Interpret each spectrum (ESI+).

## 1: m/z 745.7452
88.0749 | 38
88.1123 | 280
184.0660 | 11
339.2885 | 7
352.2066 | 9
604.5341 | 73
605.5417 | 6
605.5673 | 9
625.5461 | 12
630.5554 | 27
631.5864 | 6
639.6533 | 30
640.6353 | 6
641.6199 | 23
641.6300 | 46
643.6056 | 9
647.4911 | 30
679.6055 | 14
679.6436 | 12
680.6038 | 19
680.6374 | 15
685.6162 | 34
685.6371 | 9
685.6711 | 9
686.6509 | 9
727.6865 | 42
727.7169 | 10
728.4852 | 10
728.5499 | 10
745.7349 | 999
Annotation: Fragments with one fitting formula: 88.1123 C5H14N+, 88.0749 C4H10NO+. It comes off at 9.2 min.

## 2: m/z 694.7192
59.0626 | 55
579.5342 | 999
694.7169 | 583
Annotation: Reads as inorganic or metal-containing ion. It comes off at 9.3 min.

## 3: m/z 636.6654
268.2990 | 179 = C18H38N+
286.3120 | 31
368.3898 | 68 = C24H50NO+
618.6547 | 262 = C42H84NO+ (loss of H2O)
619.6402 | 48 = C42H83O2+ (loss of NH3)
634.6245 | 6
636.6643 | 999 = C42H86NO2+ (precursor)
Annotation: Tentatively N-[(2S,3R)-3-hydroxyoctadecan-2-yl]tetracosanamide, CCCCCCCCCCCCCCCCCCCCCCCC(=O)NC(C)C(O)CCCCCCCCCCCCCCC or a related isomer (C42H85NO2, [M+H]+). It comes off at 9.3 min.
Structure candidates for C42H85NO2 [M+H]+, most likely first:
N-[(2S,3R)-3-hydroxyoctadecan-2-yl]tetracosanamide, CCCCCCCCCCCCCCCCCCCCCCCC(=O)NC(C)C(O)CCCCCCCCCCCCCCC (0.53)
N-(1-hydroxyoctadecan-2-yl)tetracosanamide, CCCCCCCCCCCCCCCCCCCCCCCC(=O)NC(CO)CCCCCCCCCCCCCCCC (0.05)
none of these (0.42)

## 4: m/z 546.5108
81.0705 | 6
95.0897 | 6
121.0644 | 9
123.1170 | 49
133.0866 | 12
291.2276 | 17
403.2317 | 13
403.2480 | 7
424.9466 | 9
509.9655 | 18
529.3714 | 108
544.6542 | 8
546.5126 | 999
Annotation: Fragments with one fitting formula: 133.0866 C6H13O3+, 123.1170 C9H15+, 81.0705 C6H9+. It comes off at 9.7 min.

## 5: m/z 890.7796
207.9980 | 7
279.2361 | 8
491.4086 | 13 = C31H55O4+
493.3767 | 15 = C29H51NO5+•
545.4305 | 11
545.4579 | 18 = C35H61O4+
571.4638 | 10
573.4888 | 32 = C37H65O4+
575.5128 | 22
577.5211 | 147 = C37H69O4+
589.4966 | 8
591.4991 | 130 = C37H67O5+
599.4804 | 14
599.5076 | 13
601.5176 | 8 = C39H69O4+
603.5266 | 24
603.5536 | 7 = C36H75O6+
617.5148 | 122 = C39H69O5+
619.4724 | 8
619.5321 | 11 = C39H71O5+
619.5461 | 7
621.4985 | 16 = C37H67NO6+•
705.5818 | 15
813.4844 | 7
828.4581 | 8
830.6777 | 10
831.5200 | 11
841.7465 | 12
855.7001 | 16
855.7433 | 31 = C55H99O6+ (loss of H2O + NH3)
855.7900 | 7
872.7899 | 12
873.6710 | 10
873.7612 | 87
873.8418 | 11
890.7680 | 999
Annotation: Tentative composition C55H104NO7+. It comes off at 9.7 min.

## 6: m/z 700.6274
143.0155 | 151 = C6H7O2S+
413.3069 | 336
431.3282 | 23
580.5419 | 25
602.5207 | 42
683.6017 | 999 = C42H83O4S+ (loss of NH3)
700.6270 | 563 = C42H86NO4S+ (precursor)
Annotation: Tentatively octadecyl 3-(3-octadecoxy-3-oxopropyl)sulfanylpropanoate, CCCCCCCCCCCCCCCCCCOC(=O)CCSCCC(=O)OCCCCCCCCCCCCCCCCCC or a related isomer (C42H82O4S, [M+NH4]+). It comes off at 9.9 min.
Structure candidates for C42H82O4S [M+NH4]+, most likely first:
octadecyl 3-(3-octadecoxy-3-oxopropyl)sulfanylpropanoate, CCCCCCCCCCCCCCCCCCOC(=O)CCSCCC(=O)OCCCCCCCCCCCCCCCCCC (0.52)
CC(C)CCCCCCCCCCCCCCCOC(=O)CCSCCC(=O)OCCCCCCCCCCCCCCCC(C)C (0.11)
none of these (0.37)

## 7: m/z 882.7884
240.2674 | 15
311.2549 | 16
339.2887 | 32 = C21H39O3+
537.5241 | 74 = C35H69O3+
597.4859 | 180 = C39H65O4+
599.5035 | 129 = C39H67O4+
609.5233 | 20
625.5191 | 562 = C41H69O4+
865.7676 | 27 = C57H101O5+ (loss of NH3)
882.7765 | 999
Annotation: Tentative composition C57H104NO5+. It comes off at 10.7 min.

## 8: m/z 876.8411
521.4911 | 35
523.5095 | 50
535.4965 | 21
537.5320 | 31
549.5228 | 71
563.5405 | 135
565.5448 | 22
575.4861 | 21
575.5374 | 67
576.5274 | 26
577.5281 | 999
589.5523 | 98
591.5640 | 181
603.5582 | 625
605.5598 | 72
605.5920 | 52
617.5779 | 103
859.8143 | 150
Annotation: Tentative composition C56H110NO5+. This scan alone may not settle the call. It comes off at 11.0 min.

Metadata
Organism or sample type: Mus musculus
Genotype: wild type
Treatment: adipocyte conditioned medium, BSA
Method: QTOF positive mode
Material: macrophages
Title: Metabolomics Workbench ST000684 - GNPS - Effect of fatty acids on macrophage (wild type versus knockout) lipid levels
